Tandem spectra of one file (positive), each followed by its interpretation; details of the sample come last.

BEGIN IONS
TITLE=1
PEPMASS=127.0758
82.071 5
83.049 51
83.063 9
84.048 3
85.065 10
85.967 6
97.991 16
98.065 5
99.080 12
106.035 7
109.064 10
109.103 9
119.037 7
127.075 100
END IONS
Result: Ion C7H11O2+, likely [M+H]+ of C7H10O2; structure open. tR 3.6 min.
Peaks: 127.075 C7H11O2+ precursor; 109.064 C7H9O+ loss of H2O; 99.080 C6H11O+ loss of CO; 85.065 C5H9O+ loss of C2H2O; 83.049 C5H7O+ loss of C2H4O

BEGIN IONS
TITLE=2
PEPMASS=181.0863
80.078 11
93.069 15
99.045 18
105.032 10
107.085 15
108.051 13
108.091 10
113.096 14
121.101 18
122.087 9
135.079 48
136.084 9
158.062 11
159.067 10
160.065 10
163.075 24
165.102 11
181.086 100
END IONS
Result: Ion formula C10H13O3+; adduct and structure open. tR 4.0 min.

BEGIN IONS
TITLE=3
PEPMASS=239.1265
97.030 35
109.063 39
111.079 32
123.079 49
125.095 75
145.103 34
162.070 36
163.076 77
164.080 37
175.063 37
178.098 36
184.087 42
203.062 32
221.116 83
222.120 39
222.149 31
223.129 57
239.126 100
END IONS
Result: Best ion formula, uncertain: C13H19O4+. A better scan would help confirm this. tR 3.1 min.

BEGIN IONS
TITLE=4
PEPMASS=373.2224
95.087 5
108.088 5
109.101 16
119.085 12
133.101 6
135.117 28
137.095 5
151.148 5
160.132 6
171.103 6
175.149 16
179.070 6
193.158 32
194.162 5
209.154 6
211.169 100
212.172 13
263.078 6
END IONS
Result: Tentatively CC1=C(CCC(C)OC2OC(CO)C(O)C(O)C2O)C(C)(C)CC(=O)C1 or a related isomer (C19H32O7, [M+H]+). Likely class: Fatty Acyls. tR 3.2 min.
Peaks: 211.169 C13H23O2+; 209.154 C13H21O2+; 193.158 C13H21O+; 179.070 C10H11O3+; 175.149 C13H19+; 171.103 C9H15O3+; 151.148 C11H19+; 135.117 C10H15+; 133.101 C10H13+; 119.085 C9H11+; 109.101 C8H13+; 95.087 C7H11+
Structure candidates for C19H32O7 [M+H]+, most likely first: 0.54 CC1=C(CCC(C)OC2OC(CO)C(O)C(O)C2O)C(C)(C)CC(=O)C1; 0.46 something else

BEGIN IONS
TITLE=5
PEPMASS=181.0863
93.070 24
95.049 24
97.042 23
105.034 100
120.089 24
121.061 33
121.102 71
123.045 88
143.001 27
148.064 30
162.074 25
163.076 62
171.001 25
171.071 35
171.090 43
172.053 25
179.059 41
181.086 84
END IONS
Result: Ion C10H13O3+, likely [M+H]+ of C10H12O3; structure open. Some main peaks are unassigned, so the spectrum may be mixed. tR 3.6 min.

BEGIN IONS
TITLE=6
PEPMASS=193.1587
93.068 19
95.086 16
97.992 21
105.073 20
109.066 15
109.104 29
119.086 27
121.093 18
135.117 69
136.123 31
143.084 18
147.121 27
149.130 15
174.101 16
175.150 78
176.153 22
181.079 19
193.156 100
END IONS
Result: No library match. Formula: undetermined. Small ions: 119.086 C9H11+, 109.066 C7H9O+, 95.086 C7H11+. tR 4.0 min.

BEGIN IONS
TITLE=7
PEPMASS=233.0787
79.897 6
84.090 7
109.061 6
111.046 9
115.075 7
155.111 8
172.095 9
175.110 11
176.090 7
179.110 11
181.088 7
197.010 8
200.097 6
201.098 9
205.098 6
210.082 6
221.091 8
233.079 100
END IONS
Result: Ion formula C11H14NaO4+; adduct and structure open. Another ion of the same compound would help confirm this. tR 3.9 min.

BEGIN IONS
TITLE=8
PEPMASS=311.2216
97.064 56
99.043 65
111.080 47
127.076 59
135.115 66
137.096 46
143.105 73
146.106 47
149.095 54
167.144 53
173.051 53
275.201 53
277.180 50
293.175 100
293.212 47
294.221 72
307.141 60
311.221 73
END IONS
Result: Best ion formula, uncertain: C18H31O4+. tR 3.5 min.

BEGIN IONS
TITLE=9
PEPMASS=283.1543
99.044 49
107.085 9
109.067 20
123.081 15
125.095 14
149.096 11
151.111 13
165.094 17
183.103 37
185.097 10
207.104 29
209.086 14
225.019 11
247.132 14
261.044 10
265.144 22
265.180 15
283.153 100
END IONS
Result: Ion C15H23O5+, likely [M+H]+ of C15H22O5; structure open. tR 3.1 min.
Peaks: 283.153 C15H23O5+ precursor; 265.144 C15H21O4+ loss of H2O; 247.132 C15H19O3+ loss of 2 H2O; 185.097 C13H13O+ loss of C2H10O4; 183.103 C10H15O3+; 151.111 C10H15O+; 149.096 C10H13O+; 125.095 C8H13O+; 123.081 C8H11O+; 107.085 C8H11+; 99.044 C5H7O2+
Structure candidates for C15H22O5 [M+H]+, most likely first: 0.08 2,5,8,11,14-Pentadecanepentone, CC(=O)CCC(=O)CCC(=O)CCC(=O)CCC(C)=O; 0.05 Pleurospiroketal A, C=C1C2CCC(C)(O)C(O)C2OC12OC(C)(C)CC2=O; 0.05 4,4-bis(2-oxopropyl)nonane-2,5,8-trione, CC(=O)CCC(=O)C(CC(C)=O)(CC(C)=O)CC(C)=O; 0.03 artemisinin, CC1CCC2C(C)C(=O)OC3OC4(C)CCC1C32OO4; 0.79 something else

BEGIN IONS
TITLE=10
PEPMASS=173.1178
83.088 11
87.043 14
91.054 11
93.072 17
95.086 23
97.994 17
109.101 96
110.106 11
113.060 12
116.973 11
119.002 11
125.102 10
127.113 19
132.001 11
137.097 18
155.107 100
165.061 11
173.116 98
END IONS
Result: Ion C9H17O3+, likely [M+H]+ of C9H16O3; structure open. tR 3.4 min.
Peaks: 173.116 C9H17O3+ precursor; 155.107 C9H15O2+ loss of H2O; 137.097 C9H13O+ loss of 2 H2O; 127.113 C8H15O+ loss of CH2O2; 113.060 C6H9O2+ loss of C3H8O; 109.101 C8H13+ loss of CH2O2 + H2O; 95.086 C7H11+ loss of C2H6O3; 91.054 C7H7+ loss of C2H10O3

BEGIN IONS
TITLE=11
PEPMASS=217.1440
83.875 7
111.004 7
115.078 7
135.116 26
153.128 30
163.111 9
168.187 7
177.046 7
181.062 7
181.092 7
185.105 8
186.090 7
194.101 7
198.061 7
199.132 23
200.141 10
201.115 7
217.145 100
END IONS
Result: [M+H]+ of C11H20O4; best candidate, uncertain: Undecanedioic acid, O=C(O)CCCCCCCCCC(=O)O. tR 4.0 min.

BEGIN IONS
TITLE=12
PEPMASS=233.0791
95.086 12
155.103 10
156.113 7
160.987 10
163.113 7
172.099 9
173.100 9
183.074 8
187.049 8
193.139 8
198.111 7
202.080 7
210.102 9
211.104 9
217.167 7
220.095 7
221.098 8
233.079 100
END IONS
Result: Ion formula C11H14NaO4+; adduct and structure open. Another ion of the same compound would help confirm this. tR 3.9 min.

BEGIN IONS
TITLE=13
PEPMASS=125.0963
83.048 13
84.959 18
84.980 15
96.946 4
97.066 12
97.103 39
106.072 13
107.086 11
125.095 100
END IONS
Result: Ion C8H13O+, likely [M+H]+ of C8H12O; structure open. tR 3.4 min.

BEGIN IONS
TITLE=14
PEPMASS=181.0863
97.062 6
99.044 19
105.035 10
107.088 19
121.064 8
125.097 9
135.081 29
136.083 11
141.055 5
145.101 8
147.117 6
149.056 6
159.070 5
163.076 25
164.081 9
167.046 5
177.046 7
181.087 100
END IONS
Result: Ion C10H13O3+, likely [M+H]+ of C10H12O3; structure open. tR 3.9 min.

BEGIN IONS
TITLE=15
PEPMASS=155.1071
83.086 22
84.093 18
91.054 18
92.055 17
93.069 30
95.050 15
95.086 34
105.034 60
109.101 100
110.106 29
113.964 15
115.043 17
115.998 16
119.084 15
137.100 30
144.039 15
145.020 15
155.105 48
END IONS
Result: Ion formula C9H15O2+; adduct and structure open. tR 3.4 min.

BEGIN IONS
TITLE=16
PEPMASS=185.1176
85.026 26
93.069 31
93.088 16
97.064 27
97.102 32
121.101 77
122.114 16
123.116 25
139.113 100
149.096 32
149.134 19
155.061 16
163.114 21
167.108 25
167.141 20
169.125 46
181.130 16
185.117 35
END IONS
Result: Ion formula C10H17O3+; adduct and structure open. tR 3.6 min.

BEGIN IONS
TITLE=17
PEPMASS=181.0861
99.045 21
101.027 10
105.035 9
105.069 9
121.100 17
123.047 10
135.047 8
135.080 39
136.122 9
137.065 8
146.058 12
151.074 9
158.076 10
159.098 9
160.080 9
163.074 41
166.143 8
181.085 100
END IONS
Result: Ion formula C10H13O3+; adduct and structure open. tR 3.9 min.

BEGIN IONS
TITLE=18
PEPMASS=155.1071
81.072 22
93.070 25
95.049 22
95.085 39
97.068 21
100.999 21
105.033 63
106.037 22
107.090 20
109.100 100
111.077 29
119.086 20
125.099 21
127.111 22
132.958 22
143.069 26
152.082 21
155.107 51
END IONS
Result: Ion formula C9H15O2+; adduct and structure open. tR 3.4 min.

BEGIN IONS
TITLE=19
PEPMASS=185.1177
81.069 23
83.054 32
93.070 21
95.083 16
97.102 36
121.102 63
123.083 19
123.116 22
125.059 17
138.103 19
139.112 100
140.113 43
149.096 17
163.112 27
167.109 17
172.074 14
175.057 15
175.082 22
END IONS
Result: Ion formula C10H17O3+; adduct and structure open. tR 3.6 min.

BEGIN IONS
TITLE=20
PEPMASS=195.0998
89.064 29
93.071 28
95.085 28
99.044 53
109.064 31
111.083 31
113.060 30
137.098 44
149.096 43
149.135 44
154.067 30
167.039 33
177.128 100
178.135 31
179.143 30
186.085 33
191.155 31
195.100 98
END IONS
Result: Ion formula C9H16NaO3+; adduct and structure open. Another ion of the same compound would help confirm this. Some main peaks are unassigned, so the spectrum may be mixed. tR 3.6 min.

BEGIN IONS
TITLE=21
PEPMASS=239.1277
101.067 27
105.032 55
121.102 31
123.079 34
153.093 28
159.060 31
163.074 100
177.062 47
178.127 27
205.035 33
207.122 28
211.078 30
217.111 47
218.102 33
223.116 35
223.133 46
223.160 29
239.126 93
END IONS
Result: Best ion formula, uncertain: C13H19O4+. Some main peaks are unassigned, so the spectrum may be mixed. tR 3.9 min.

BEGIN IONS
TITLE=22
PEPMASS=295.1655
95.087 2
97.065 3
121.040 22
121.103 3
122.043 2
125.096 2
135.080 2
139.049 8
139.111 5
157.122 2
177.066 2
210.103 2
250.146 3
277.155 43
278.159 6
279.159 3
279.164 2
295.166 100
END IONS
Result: Best ion formula, uncertain: C15H23N2O4+. The call may need more than this one scan. tR 3.2 min.
Peaks: 295.166 C15H23N2O4+ precursor; 277.155 C15H21N2O3+ loss of H2O; 250.146 C14H20NO3+ loss of CH3NO; 177.066 C9H9N2O2+; 157.122 C9H17O2+; 139.111 C9H15O+; 139.049 C6H7N2O2+; 135.080 C9H11O+; 125.096 C8H13O+; 121.103 C9H13+; 121.040 C6H5N2O+; 97.065 C6H9O+; 95.087 C7H11+

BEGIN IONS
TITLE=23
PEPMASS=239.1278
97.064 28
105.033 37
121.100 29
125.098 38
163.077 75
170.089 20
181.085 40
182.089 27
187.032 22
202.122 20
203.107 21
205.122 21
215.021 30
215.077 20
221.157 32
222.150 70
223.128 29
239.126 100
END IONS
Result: Best ion formula, uncertain: C13H19O4+. Some main peaks are unassigned, so the spectrum may be mixed. tR 3.5 min.

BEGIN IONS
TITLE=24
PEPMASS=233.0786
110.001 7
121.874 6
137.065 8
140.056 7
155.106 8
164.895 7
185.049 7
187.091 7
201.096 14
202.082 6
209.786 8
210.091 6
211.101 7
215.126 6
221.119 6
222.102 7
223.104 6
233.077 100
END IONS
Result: Best ion formula, uncertain: C11H14NaO4+. Another ion of the same compound would help confirm this. tR 3.9 min.

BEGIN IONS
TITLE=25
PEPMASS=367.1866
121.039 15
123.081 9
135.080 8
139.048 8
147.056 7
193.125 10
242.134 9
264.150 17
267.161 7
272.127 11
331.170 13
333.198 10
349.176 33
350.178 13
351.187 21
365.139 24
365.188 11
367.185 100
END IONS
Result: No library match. Formula: undetermined. Losses from the precursor: H2O to 349.176, H2S to 333.198. tR 3.0 min.

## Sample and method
Species: Homo sapiens
MS platform: maXis (Bruker Daltonics maXis series)
Preparation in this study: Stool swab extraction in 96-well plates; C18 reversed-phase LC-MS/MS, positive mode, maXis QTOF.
Material: human stool
Dataset: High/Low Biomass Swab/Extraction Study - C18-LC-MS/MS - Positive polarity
